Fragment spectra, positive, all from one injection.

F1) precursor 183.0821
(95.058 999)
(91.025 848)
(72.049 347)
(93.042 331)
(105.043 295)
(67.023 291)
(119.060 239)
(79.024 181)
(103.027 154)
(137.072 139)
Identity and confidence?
Unknown. It comes off at 3.3 min.

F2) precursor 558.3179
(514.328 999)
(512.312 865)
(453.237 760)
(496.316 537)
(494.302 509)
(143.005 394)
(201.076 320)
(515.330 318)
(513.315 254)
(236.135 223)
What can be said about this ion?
Neutral losses: CO2 to 514.328, CH2O2 to 512.312, CH2O2 + H2O to 494.302. It comes off at 3.4 min.

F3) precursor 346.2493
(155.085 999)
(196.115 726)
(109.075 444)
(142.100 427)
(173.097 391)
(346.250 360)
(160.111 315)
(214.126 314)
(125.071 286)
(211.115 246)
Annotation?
Low-mass fragments fit 160.111 C11H14N+, 155.085 C12H11+, 125.071 C6H9N2O+. It comes off at 3.4 min.

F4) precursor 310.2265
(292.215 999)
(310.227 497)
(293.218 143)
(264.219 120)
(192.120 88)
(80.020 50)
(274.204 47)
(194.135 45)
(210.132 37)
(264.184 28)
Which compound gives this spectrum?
Neutral losses: H2O to 292.215, CH2O2 to 264.219. It comes off at 3.5 min.

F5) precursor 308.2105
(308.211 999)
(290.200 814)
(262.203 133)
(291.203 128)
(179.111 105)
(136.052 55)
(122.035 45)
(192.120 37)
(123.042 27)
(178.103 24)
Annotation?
Neutral losses: H2O to 290.200. Candidate ion formulas, none certain: C13H31N3O3P+ 0.12. It comes off at 3.5 min.

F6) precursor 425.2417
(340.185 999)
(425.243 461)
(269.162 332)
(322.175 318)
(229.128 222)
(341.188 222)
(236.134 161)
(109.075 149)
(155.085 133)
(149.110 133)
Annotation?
Low-mass fragments fit 155.085 C12H11+. It comes off at 3.7 min.

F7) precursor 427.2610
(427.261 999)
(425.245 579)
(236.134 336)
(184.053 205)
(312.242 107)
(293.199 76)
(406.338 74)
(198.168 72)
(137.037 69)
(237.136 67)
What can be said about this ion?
Unknown. It comes off at 3.7 min.

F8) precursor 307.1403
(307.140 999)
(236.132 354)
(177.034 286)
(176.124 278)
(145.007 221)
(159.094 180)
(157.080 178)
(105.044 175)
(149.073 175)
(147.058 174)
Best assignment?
Low-mass fragments fit 105.044 C6H5N2+. It comes off at 3.8 min.

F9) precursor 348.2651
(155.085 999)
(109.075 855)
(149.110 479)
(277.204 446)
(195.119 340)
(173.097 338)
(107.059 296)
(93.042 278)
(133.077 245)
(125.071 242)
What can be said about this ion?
Low-mass fragments fit 155.085 C12H11+, 125.071 C6H9N2O+. It comes off at 3.8 min.

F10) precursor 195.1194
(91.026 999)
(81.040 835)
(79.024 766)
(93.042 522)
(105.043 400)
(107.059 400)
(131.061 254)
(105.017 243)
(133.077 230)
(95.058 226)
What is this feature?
Not annotated. It comes off at 3.8 min.

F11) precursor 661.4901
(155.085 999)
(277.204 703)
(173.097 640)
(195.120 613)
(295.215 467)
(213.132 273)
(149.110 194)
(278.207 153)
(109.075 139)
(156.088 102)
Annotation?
Low-mass fragments fit 155.085 C12H11+. It comes off at 3.8 min.

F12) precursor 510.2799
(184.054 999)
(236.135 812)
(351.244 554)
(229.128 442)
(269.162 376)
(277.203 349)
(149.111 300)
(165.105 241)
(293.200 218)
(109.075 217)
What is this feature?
Unassigned. It comes off at 3.9 min.

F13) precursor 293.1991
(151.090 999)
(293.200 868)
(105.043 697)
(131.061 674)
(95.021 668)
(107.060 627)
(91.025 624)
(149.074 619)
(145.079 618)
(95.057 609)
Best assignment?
Low-mass fragments fit 131.061 C8H7N2+, 107.060 C6H7N2+. It comes off at 3.9 min.

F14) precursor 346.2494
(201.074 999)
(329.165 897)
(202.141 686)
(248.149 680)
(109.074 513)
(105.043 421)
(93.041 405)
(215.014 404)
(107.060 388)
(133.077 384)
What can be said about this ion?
Low-mass fragments fit 107.060 C6H7N2+. It comes off at 3.9 min.

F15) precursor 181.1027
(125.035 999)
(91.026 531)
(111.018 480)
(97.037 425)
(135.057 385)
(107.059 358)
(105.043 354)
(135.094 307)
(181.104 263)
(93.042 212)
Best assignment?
No annotation. It comes off at 4.0 min.

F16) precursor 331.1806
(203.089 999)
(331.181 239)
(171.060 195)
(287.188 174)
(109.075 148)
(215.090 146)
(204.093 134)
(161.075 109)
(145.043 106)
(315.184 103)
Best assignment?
Low-mass fragments fit 109.075 C6H9N2+. Candidate ion formulas, none certain: C14H27N4O3S+ 0.17. It comes off at 4.0 min.

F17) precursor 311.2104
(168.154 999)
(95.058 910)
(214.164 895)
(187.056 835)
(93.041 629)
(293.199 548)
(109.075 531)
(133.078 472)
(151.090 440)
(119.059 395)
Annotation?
Neutral losses: H2O to 293.199. It comes off at 4.0 min.

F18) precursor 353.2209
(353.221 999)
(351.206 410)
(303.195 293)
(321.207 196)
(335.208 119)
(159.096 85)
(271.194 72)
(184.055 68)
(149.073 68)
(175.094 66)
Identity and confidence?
Tentative composition C20H30N2NaO2+. A better scan would help confirm this. It comes off at 4.1 min.

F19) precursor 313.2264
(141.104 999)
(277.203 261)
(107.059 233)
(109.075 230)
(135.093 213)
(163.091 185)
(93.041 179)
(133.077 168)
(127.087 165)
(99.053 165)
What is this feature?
Low-mass fragments fit 127.087 C6H11N2O+. It comes off at 4.1 min.

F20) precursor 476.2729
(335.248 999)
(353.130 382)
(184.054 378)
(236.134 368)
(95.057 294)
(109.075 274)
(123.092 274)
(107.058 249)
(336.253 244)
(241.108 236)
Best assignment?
Low-mass fragments fit 123.092 C7H11N2+. It comes off at 4.2 min.

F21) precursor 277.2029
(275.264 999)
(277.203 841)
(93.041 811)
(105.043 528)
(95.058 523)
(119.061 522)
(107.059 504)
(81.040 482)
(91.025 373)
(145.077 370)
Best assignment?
Low-mass fragments fit 119.061 C7H7N2+. It comes off at 4.2 min.

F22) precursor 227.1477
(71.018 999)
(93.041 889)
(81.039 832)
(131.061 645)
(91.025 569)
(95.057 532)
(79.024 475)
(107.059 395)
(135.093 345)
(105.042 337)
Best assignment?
No confident match or formula. It comes off at 4.2 min.

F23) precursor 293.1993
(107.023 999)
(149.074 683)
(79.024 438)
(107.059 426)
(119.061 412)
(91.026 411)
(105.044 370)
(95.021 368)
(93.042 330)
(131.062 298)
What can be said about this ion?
Low-mass fragments fit 119.061 C7H7N2+. It comes off at 4.3 min.

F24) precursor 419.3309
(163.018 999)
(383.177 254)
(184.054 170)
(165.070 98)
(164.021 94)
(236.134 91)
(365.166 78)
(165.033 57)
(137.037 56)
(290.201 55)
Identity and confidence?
Candidate ion formulas, none certain: C23H48O4P+ 0.13. It comes off at 4.3 min.

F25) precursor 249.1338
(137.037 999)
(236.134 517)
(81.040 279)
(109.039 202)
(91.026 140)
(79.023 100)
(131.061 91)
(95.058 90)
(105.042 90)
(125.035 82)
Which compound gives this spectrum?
Low-mass fragments fit 125.035 C5H5N2O2+, 109.039 C5H5N2O+. It comes off at 4.4 min.

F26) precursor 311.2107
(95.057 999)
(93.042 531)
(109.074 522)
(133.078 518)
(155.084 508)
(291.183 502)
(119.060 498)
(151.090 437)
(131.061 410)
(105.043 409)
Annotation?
Low-mass fragments fit 119.060 C7H7N2+. It comes off at 4.4 min.

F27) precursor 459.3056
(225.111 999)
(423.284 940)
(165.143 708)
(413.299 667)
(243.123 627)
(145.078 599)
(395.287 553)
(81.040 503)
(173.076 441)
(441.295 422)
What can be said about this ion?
Neutral losses: H2O to 441.295, 2 H2O to 423.284, CH2O2 to 413.299, CH2O2 + H2O to 395.287. It comes off at 4.4 min.

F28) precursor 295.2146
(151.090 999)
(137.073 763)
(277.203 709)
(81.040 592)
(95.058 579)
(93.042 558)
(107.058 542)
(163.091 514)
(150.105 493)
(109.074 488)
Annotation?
Neutral losses: H2O to 277.203. It comes off at 4.5 min.

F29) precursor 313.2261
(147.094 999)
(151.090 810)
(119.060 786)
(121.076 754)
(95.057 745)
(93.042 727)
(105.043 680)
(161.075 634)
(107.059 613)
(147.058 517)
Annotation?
Low-mass fragments fit 121.076 C7H9N2+, 119.060 C7H7N2+, 107.059 C6H7N2+. It comes off at 4.5 min.

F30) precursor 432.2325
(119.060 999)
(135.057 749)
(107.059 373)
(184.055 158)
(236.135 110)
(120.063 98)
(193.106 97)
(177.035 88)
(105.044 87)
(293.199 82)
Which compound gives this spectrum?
Low-mass fragments fit 119.060 C7H7N2+. It comes off at 4.6 min.

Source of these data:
Organism or sample type: Cortinarius caperatus
Mass spectrometer: impact HD
This injection: setting: wild collected, mushroom festival, rural; material: mushroom fruiting body tissue; extract: methanol
Study: Mount Pisgah Mushrooms 2019 Samples
Tags: Mushrooms, Mount Pisgah
Repository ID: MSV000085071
